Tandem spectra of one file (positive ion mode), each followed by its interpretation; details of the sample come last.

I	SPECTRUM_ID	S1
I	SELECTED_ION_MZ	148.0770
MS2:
95.051(0.8%)
106.068(3.5%)
115.026(1.0%)
118.068(2.6%)
120.081(1.3%) <C8H10N+ (loss of CO)>
123.064(0.8%)
124.021(2.3%)
127.039(1.0%)
130.065(10.7%) <C9H8N+ (loss of H2O)>
131.061(0.7%)
136.042(1.1%)
148.077(100.0%) <precursor>
ID: Best ion formula, uncertain: C9H10NO+. This scan alone may not settle the call. tR 2.7 min.
Ranked candidates for C9H9NO [M+H]+: 0.31 O=C1CCc2ccccc2N1 | 0.69 none of these

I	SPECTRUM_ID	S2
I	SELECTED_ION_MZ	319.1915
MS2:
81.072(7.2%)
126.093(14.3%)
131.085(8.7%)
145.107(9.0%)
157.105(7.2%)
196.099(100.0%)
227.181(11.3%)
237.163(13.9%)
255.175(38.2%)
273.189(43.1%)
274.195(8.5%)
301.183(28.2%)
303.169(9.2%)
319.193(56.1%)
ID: Best ion formula, uncertain: C19H27O4+. tR 2.9 min.

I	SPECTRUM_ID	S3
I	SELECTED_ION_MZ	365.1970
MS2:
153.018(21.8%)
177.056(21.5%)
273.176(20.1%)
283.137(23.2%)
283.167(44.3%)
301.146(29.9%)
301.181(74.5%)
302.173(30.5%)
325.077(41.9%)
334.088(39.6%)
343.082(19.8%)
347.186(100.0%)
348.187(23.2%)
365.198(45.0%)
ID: Ion C20H29O6+, likely [M+H]+ of C20H28O6; structure open. tR 3.0 min.

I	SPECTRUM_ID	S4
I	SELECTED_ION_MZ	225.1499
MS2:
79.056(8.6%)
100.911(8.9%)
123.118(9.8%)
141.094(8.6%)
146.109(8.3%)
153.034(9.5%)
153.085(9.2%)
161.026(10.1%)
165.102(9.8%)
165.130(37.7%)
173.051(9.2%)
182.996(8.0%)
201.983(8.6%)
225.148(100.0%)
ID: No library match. No confident formula. By mass alone: 123.118 C9H15+. tR 3.0 min.

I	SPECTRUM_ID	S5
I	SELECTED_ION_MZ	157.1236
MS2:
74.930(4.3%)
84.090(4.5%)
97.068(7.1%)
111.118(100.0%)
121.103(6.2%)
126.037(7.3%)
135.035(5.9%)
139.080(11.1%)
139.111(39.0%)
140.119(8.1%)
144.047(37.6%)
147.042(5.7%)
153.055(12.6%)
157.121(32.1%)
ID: Best ion formula, uncertain: C9H17O2+. tR 3.3 min.

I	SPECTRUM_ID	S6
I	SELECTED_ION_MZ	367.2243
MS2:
138.093(7.6%)
184.098(14.8%) <C9H14NO3+>
184.135(97.9%) <C10H18NO2+>
185.136(7.2%)
224.128(4.9%) <C12H18NO3+>
322.187(4.2%)
349.212(4.8%) <C19H29N2O4+ (loss of H2O)>
367.224(100.0%) <precursor>
ID: Best ion formula, uncertain: C19H31N2O5+. This scan alone may not settle the call. tR 3.4 min.

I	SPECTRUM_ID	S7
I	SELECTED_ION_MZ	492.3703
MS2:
128.072(26.4%) <C6H10NO2+>
140.112(13.0%)
149.133(7.7%) <C11H17+>
195.087(7.9%)
261.160(7.7%)
288.136(7.7%)
306.049(8.1%)
320.670(7.7%)
413.089(8.5%)
424.013(7.7%)
449.672(8.7%)
474.358(100.0%) <C29H48NO4+ (loss of H2O)>
475.364(35.7%)
490.249(7.7%)
ID: Best ion formula, uncertain: C29H50NO5+. tR 3.4 min.

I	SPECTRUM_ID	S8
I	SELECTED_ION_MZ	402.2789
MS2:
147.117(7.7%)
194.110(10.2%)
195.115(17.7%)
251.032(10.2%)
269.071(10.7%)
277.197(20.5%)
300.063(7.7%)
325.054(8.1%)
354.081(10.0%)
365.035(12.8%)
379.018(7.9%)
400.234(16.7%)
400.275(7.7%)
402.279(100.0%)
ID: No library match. No confident formula. By mass alone: 147.117 C11H15+. tR 3.6 min.

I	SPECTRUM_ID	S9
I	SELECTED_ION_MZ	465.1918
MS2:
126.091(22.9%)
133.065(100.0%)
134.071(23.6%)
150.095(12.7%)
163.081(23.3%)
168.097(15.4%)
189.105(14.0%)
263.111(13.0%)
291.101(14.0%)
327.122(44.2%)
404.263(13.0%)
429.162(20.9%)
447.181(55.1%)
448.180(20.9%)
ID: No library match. Candidate ion formulas, none certain: C22H27F2N4O5+ (score 0.16, explains 74%). Losses from the precursor: H2O to 447.181. tR 3.7 min.

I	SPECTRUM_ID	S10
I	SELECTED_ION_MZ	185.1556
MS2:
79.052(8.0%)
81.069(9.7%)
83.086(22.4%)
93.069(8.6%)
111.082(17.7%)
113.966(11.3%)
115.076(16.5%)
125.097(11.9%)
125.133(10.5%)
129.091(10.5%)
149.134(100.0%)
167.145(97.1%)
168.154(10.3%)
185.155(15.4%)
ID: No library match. No confident formula. Losses from the precursor: H2O to 167.145, 2 H2O to 149.134. By mass alone: 125.133 C9H17+, 125.097 C8H13O+, 115.076 C6H11O2+, 83.086 C6H11+. tR 4.0 min.

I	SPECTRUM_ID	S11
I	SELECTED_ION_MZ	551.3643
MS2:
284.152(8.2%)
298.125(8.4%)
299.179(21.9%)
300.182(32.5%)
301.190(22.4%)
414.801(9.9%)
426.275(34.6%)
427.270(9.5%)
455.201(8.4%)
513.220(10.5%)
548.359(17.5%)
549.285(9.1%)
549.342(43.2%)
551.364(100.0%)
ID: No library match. No confident formula. tR 4.1 min.

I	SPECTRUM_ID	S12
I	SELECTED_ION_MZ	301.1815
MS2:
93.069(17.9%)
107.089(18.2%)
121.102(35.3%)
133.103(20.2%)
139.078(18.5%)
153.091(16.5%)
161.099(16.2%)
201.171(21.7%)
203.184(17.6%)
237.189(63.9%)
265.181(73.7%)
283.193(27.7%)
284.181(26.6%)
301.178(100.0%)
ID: Best ion formula, uncertain: C19H25O3+. This ion alone may not settle the call. Some main peaks are unassigned, so the spectrum may be mixed. tR 4.2 min.

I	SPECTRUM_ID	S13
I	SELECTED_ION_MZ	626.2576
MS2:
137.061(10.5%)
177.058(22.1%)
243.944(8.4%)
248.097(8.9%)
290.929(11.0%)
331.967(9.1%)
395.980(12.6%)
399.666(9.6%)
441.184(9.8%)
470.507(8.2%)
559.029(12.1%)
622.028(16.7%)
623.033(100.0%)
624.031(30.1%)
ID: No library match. No confident formula. tR 4.4 min.

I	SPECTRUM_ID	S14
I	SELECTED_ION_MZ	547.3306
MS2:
140.069(9.4%)
254.148(5.6%) <C12H20N3O3+>
255.155(25.5%)
348.206(7.7%) <C22H26N3O+>
410.661(6.1%)
422.246(49.3%)
423.242(23.4%)
440.162(5.8%)
489.367(7.0%)
518.940(6.4%)
529.327(8.5%)
533.795(6.5%)
545.343(8.3%)
547.329(100.0%) <precursor>
ID: Best ion formula, uncertain: C32H43N4O4+. This scan alone may not settle the call. tR 4.5 min.

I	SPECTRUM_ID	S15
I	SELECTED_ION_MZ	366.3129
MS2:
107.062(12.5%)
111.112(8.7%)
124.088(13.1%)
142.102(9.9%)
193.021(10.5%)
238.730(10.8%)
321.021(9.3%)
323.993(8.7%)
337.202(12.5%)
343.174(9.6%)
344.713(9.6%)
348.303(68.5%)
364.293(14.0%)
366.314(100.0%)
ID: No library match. Candidate ion formulas, none certain: C21H40N3O2+ (score 0.29, explains 23%). Losses from the precursor: H2O to 348.303. tR 5.1 min.

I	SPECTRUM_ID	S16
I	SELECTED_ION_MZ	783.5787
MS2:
339.265(6.4%)
355.268(8.9%)
357.282(100.0%) <C24H37O2+>
358.284(27.3%)
373.276(4.1%) <C24H37O3+>
375.292(17.2%) <C24H39O3+>
767.580(8.1%)
ID: Tentatively CC(CCC(=O)O)C1CCC2C3C(O)CC4CC(OC(=O)CCC(C)C5CCC6C7C(O)CC8CC(O)CCC8(C)C7CC(O)C56C)CCC4(C)C3CCC12C or a related isomer (C48H78O8, [M+H]+). tR 5.3 min.
Ranked candidates for C48H78O8 [M+H]+: 0.38 CC(CCC(=O)O)C1CCC2C3C(O)CC4CC(OC(=O)CCC(C)C5CCC6C7C(O)CC8CC(O)CCC8(C)C7CC(O)C56C)CCC4(C)C3CCC12C | 0.10 CC(CCC(=O)OC1CCC2(C)C(C1)CC(O)C1C2CC(O)C2(C)C(C(C)CCC(=O)O)CCC12)C1CCC2C3CCC4CC(O)CCC4(C)C3CC(O)C12C | 0.07 CC(CCC(=O)OC1CCC2(C)C(C1)CC(O)C1C2CC(O)C2(C)C(C(C)CCC(=O)O)CCC12)C1CCC2C3C(O)CC4CC(O)CCC4(C)C3CCC12C | 0.45 none of these

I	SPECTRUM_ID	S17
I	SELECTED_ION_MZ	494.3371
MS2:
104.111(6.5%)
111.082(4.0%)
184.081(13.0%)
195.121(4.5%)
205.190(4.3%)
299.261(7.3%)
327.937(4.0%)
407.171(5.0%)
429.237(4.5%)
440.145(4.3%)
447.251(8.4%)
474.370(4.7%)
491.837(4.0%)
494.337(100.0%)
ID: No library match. No confident formula. By mass alone: 111.082 C7H11O+. tR 6.5 min.

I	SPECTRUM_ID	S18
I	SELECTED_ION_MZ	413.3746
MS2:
90.091(100.0%) <C4H12NO+>
95.088(9.6%)
130.069(10.7%)
149.108(9.6%) <C9H13N2+>
156.084(10.0%)
181.092(10.0%)
193.160(10.0%)
204.143(15.1%)
228.105(10.7%)
313.098(10.0%)
324.293(15.1%)
359.063(10.7%)
359.710(12.0%)
393.344(11.7%)
ID: Best ion formula, uncertain: C24H49N2O3+. tR 6.8 min.

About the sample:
Sample origin: Homo sapiens
Mass spectrometer: impact
Material: feces
Method: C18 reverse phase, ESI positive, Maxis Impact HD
Extract: ethanol-water (9:1)
Time: day 24
Clinical group: healthy
Title: Malawi Legume Study
